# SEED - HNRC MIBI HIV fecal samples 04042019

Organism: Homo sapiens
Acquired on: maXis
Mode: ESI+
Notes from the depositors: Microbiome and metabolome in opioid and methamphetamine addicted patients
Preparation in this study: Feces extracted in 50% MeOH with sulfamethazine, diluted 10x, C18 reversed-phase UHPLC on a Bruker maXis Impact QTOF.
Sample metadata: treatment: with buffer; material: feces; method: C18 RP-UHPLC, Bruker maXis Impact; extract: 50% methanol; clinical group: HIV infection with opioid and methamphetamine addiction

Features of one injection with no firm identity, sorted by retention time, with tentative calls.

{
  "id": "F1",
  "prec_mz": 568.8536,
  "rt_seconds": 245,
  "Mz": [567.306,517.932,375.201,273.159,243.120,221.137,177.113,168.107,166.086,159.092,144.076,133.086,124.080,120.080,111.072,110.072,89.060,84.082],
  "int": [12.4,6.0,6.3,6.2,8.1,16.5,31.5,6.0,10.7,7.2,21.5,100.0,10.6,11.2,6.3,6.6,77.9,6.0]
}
Small ions: 166.086 C9H12NO2+, 159.092 C10H11N2+, 144.076 C5H10N3O2+, 133.086 C6H13O3+, 120.080 C8H10N+.

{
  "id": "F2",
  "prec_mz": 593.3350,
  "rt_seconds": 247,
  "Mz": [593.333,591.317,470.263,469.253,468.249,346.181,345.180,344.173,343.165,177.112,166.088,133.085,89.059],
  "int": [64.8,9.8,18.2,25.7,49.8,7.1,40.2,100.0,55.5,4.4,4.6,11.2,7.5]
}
Ion C33H45N4O6+, likely [M+H]+ of C33H44N4O6; structure open.
Annotated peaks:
- 593.333: precursor
- 470.263: C26H36N3O5+
- 468.249: C26H34N3O5+
- 345.180: C19H25N2O4+
- 344.173: C19H24N2O4+•
- 343.165: C19H23N2O4+
Possible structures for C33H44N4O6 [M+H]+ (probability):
- CCC1=C(C)C(=O)NC1CC1=NC(=Cc2[nH]c(CC3NC(=O)C(CC)C3C)c(C)c2CCC(=O)O)C(CCC(=O)O)=C1C (in silico): 12%
- CCC=C(C)C(Cc1[nH]c(C=C2N=C(CC3NC(=O)C(C)=C3CC)C(C)=C2CCC(=O)O)c(CCC(=O)O)c1C)NC=O: 4%
- something else: 84%

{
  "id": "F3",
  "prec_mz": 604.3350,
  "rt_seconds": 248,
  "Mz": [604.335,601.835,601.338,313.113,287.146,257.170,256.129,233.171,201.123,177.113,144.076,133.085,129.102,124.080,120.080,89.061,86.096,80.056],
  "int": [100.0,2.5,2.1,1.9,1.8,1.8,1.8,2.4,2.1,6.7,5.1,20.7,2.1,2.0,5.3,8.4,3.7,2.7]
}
Small ions: 144.076 C5H10N3O2+, 133.085 C6H13O3+, 129.102 C6H13N2O+, 120.080 C8H10N+, 86.096 C5H12N+.

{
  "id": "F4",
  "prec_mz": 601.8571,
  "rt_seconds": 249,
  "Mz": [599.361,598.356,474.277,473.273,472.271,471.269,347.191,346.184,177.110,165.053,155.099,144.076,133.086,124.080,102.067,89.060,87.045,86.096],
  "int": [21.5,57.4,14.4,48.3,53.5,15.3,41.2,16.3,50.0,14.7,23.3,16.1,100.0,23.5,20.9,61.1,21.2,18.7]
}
Small ions: 144.076 C5H10N3O2+, 133.086 C6H13O3+, 86.096 C5H12N+.

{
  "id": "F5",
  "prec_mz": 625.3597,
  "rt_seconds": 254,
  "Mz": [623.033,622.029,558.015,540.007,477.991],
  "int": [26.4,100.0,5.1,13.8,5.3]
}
Ion formula C34H49N4O7+; adduct and structure open. A better scan would help confirm this. Much of the strong signal is not assigned to this ion.

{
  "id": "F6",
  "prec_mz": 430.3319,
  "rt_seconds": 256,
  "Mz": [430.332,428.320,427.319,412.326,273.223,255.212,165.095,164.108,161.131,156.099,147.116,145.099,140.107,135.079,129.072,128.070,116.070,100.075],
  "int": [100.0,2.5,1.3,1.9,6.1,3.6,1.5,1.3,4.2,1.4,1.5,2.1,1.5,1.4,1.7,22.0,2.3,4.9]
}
Best ion formula, uncertain: C27H44NO3+. A better scan would help confirm this.
Annotated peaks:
- 430.332: precursor
- 147.116: C11H15+
- 140.107: C8H14NO+
- 135.079: C9H11O+
- 128.070: C6H10NO2+
- 116.070: C5H10NO2+
- 100.075: C5H10NO+

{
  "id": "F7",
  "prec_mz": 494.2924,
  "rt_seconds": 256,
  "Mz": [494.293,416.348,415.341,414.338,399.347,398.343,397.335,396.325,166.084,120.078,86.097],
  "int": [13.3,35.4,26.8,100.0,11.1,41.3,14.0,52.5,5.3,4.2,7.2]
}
Best ion formula, uncertain: C27H44NO5S+. A better scan would help confirm this.

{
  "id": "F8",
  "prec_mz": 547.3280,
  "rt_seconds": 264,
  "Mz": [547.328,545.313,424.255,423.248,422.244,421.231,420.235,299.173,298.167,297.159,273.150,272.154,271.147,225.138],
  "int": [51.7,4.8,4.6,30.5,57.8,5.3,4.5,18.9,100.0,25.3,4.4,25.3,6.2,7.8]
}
Best ion formula, uncertain: C32H43N4O4+. A better scan would help confirm this.
Annotated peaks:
- 547.328: precursor
- 422.244: C25H32N3O3+
- 298.167: C18H22N2O2+•
- 297.159: C18H21N2O2+
- 271.147: C21H19+
- 225.138: C15H17N2+
